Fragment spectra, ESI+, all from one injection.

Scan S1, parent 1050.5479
73.029 200 C3H5O2+
85.029 385 C4H5O2+
91.039 104 C3H7O3+
97.029 290 C5H5O2+
99.081 26
115.039 365 C5H7O3+
115.075 27
127.039 285 C6H7O3+
133.050 127 C5H9O4+
145.049 637 C6H9O4+
147.117 27
149.132 38
161.132 41 C12H17+
163.060 521 C6H11O5+
215.179 41 C16H23+
223.060 54 C11H11O5+
241.071 100 C11H13O6+
253.195 400 C19H25+
259.081 105 C11H15O7+
271.205 547 C19H27O+
283.242 240 C21H31+
295.102 369 C11H19O9+
325.113 217 C12H21O10+
379.299 159 C27H39O+
397.310 999 C27H41O2+
415.320 754 C27H43O3+
433.258 68 C25H37O6+
577.373 239
Assignment: [M+NH4]+ of C50H80O22; a weak lead is CC1CCC2(OC1)OC1CC3C4CC=C5CC(OC6OC(CO)C(OC7OC(CO)C(O)C(OC8OC(CO)C(O)C8O)C7OC7OC(CO)C(O)C(O)C7O)C(O)C6O)CCC5(C)C4CCC3(C)C1C2C or something close to it. Retention 7.5 min.
Ranked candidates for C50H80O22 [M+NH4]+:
  0.14 CC1CCC2(OC1)OC1CC3C4CC=C5CC(OC6OC(CO)C(OC7OC(CO)C(O)C(OC8OCC(O)C(O)C8O)C7OC7OC(CO)C(O)C(O)C7O)C(O)C6O)CCC5(C)C4CCC3(C)C1C2C
  0.04 CC1CCC2(OC1)OC1CC3C4CC=C5CC(OC6OC(CO)C(OC7OC(CO)C(O)C(OC8OC(CO)C(O)C8O)C7OC7OC(CO)C(O)C(O)C7O)C(O)C6O)CCC5(C)C4CCC3(C)C1C2C
  0.82 other

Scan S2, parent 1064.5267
85.029 222 C4H5O2+
91.039 49 C3H7O3+
91.082 32
97.029 154 C5H5O2+
115.039 213 C5H7O3+
127.039 160 C6H7O3+
133.050 71 C5H9O4+
145.050 341 C6H9O4+
163.060 237 C6H11O5+
195.081 39
233.856 32
241.070 41 C11H13O6+
279.211 87 C21H27+
295.103 91 C11H19O9+
297.220 198 C21H29O+
315.232 81 C21H31O2+
325.112 142 C12H21O10+
393.278 192 C27H37O2+
411.288 310 C27H39O3+
429.299 762 C27H41O4+
453.706 45
555.332 46
573.339 200
591.352 999 C33H51O9+
Assignment: [M+NH4]+ of C50H78O23; a weak lead is CC1CCC2(OC1)OC1CC3C4CC=C5CC(OC6OC(CO)C(OC7OC(CO)C(O)C(OC8OCC(O)C(O)C8O)C7OC7OC(CO)C(O)C(O)C7O)C(O)C6O)CCC5(C)C4CC(=O)C3(C)C1C2C or something close to it. Retention 6.7 min.

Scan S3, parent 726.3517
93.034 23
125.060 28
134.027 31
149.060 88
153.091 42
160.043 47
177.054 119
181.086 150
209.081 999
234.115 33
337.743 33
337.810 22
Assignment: Ranked ion formulas (unconfirmed): C36H56NO12S+, score 0.53. If C36H56NO12S+: fragment formulas: 209.081 C11H13O4+, 181.086 C10H13O3+, 177.054 C10H9O3+, 160.043 C6H10NO2S+, 153.091 C9H13O2+, 149.060 C9H9O2+. Retention 6.3 min.

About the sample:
Organism: Clivia miniata
Acquired on: Orbitrap Fusion
Material: leaf
Setting: botanical garden, adult live plants
Study: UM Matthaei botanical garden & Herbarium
Tags: Plant peptides
MassIVE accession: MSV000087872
